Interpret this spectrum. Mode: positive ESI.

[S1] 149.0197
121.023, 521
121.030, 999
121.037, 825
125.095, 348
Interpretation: Likely inorganic or metal-containing ion. A better scan would help confirm this. Estimated probability 0.55. Observed at 549 s.

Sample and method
Source given for the study: Fungi
MS platform: micrOTOF
Preparation in this study: Crude extracts of fungal pure cultures analysed by UPLC-HR-ESI-MS/MS on a micrOTOF instrument.
Method: UPLC-HR-ESI-MS/MS micrOTOF
Material: crude extract of pure culture
Setting: root endosphere of plants, Europe
Study: Metabolomics-based chemotaxonomy of root endophytic fungi - UPLC-HR-ESI-MS/MS dataset
